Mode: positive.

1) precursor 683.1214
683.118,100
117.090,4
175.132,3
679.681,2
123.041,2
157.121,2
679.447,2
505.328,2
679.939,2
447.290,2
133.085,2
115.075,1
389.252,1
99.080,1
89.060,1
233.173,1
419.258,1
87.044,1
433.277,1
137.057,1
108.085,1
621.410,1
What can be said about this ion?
Small ions: 89.060 C4H9O2+, 87.044 C4H7O2+. It comes off at 585 s.

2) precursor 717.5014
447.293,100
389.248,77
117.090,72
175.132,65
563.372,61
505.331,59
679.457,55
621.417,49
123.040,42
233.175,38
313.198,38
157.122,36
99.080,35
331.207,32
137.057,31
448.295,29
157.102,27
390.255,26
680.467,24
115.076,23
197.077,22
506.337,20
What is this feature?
Small ions: 157.102 C12H13+, 115.076 C6H11O2+. It comes off at 539 s.

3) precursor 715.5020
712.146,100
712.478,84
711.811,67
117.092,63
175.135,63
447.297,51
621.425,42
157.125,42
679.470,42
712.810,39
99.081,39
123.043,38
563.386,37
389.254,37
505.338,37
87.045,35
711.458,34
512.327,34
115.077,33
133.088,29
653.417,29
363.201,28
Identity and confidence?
Small ions: 117.092 C6H13O2+, 99.081 C6H11O+, 87.045 C4H7O2+. It comes off at 595 s.

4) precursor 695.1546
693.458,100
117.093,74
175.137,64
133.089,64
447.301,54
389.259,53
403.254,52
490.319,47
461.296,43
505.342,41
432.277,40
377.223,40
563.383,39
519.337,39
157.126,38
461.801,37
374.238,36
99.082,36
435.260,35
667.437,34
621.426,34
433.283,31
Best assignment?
Unassigned. It comes off at 597 s.

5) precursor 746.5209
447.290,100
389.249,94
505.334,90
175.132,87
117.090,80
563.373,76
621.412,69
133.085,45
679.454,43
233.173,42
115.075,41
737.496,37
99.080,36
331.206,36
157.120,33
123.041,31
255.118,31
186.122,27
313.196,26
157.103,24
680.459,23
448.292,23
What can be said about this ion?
No annotation. It comes off at 551 s.

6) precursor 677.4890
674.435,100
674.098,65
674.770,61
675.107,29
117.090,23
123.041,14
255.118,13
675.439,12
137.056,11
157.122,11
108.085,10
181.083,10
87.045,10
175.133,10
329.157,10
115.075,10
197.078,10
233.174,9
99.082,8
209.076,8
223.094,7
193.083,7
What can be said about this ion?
Small ions: 99.082 C6H11O+, 87.045 C4H7O2+. It comes off at 529 s.

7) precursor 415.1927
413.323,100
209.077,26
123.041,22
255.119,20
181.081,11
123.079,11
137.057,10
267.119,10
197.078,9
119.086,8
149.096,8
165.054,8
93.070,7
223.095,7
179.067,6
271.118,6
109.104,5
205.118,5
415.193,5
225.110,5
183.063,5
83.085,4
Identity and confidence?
Small ions: 119.086 C9H11+, 93.070 C7H9+. It comes off at 484 s.

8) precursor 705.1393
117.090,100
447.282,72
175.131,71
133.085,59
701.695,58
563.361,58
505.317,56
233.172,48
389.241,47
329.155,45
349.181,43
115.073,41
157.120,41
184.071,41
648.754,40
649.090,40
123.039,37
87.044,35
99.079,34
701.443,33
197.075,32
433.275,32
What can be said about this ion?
Small ions: 87.044 C4H7O2+. It comes off at 582 s.

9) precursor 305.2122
123.044,100 <C7H7O2+>
123.080,12 <C8H11O+>
149.061,11
121.101,10 <C9H13+>
93.071,9 <C7H9+>
137.057,9
219.101,6 <C13H15O3+ loss of C6H14>
303.308,6
119.085,6 <C9H11+>
180.105,6
161.135,6
109.064,5
277.220,5
145.100,5
163.083,5
177.090,5
83.085,4
124.048,4
Identity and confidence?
Likely formula C19H28O3 ([M+H]+, ion C19H29O3+). (p = 0.70). It comes off at 360 s.

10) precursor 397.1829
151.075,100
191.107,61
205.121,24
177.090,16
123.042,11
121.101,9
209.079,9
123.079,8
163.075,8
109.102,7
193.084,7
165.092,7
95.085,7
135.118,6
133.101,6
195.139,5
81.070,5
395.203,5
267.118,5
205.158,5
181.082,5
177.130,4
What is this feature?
Small ions: 135.118 C10H15+, 133.101 C10H13+, 121.101 C9H13+, 109.102 C8H13+, 95.085 C7H11+, 81.070 C6H9+. It comes off at 425 s.

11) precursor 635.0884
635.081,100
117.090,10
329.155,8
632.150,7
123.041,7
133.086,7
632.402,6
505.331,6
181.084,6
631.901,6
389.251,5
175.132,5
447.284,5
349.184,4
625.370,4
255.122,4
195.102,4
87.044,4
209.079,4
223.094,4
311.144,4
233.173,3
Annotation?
Small ions: 87.044 C4H7O2+. It comes off at 543 s.

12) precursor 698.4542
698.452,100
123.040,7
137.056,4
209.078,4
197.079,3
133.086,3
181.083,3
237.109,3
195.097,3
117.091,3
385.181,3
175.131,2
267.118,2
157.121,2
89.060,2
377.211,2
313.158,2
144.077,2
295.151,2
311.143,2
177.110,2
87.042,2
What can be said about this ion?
Small ions: 144.077 C5H10N3O2+, 89.060 C4H9O2+. It comes off at 547 s.

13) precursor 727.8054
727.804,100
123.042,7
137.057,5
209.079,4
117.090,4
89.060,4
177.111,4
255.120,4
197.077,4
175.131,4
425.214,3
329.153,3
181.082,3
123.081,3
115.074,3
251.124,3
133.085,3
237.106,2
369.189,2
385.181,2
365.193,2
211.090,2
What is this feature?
Small ions: 123.081 C8H11O+, 89.060 C4H9O2+. It comes off at 544 s.

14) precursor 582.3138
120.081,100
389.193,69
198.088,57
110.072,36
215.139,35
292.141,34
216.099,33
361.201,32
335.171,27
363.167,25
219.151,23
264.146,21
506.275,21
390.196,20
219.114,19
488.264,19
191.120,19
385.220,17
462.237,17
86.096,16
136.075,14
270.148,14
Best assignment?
Small ions: 120.081 C8H10N+, 86.096 C5H12N+. It comes off at 210 s.

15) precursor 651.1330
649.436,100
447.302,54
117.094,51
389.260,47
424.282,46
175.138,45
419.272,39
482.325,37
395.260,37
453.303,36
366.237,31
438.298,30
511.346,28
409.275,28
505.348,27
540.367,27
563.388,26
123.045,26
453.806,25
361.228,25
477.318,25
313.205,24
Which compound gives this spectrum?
Small ions: 123.045 C7H7O2+. It comes off at 605 s.

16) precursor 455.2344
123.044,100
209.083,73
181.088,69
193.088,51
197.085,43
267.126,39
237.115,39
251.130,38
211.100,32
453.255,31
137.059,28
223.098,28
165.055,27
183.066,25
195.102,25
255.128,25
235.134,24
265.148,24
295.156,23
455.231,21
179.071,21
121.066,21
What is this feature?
Small ions: 121.066 C8H9O+. It comes off at 721 s.

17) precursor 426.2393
120.081,100 <C8H10N+>
175.112,15 <C12H15O+>
86.097,15 <C5H12N+>
130.065,14 <C9H8N+>
163.114,13
116.072,9 <C5H10NO2+>
137.059,9 <C8H9O2+>
209.079,9
99.045,9
233.169,9
110.071,9 <C5H8N3+>
197.133,9 <C15H17+>
331.158,8
147.117,8 <C11H15+>
177.054,8
268.105,8
328.195,8
121.082,8
182.101,8
408.231,7 <C24H30N3O3+ loss of H2O>
115.087,7 <C5H11N2O+>
132.082,7 <C9H10N+>
Annotation?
Likely formula C24H31N3O4 ([M+H]+, ion C24H32N3O4+). (p = 0.74). It comes off at 246 s.
Possible structures for C24H31N3O4 [M+H]+ (probability): Phe-Ile-Phe, CCC(C)C(NC(=O)C(N)Cc1ccccc1)C(=O)NC(Cc1ccccc1)C(=O)O: 0.21; Phe-Phe-Ile, CCC(C)C(NC(=O)C(Cc1ccccc1)NC(=O)C(N)Cc1ccccc1)C(=O)O: 0.13; Phe-Phe-Leu, CC(C)CC(NC(=O)C(Cc1ccccc1)NC(=O)C(N)Cc1ccccc1)C(=O)O: 0.12; Phe-Leu-Phe, CC(C)CC(NC(=O)C(N)Cc1ccccc1)C(=O)NC(Cc1ccccc1)C(=O)O: 0.11; Leu-Phe-Phe, CC(C)CC(N)C(=O)NC(Cc1ccccc1)C(=O)NC(Cc1ccccc1)C(=O)O: 0.04; other: 0.39

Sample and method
Sample origin: Mus musculus
Mass spectrometer: maXis
Study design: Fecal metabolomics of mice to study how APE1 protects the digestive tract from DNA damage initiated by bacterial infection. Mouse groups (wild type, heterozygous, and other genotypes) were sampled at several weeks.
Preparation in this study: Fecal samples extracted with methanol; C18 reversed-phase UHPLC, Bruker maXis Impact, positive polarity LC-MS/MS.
Sample: method: C18 RP-UHPLC, positive mode, maXis Impact; material: feces; extract: methanol
Data set: SEED Mouse Fecal
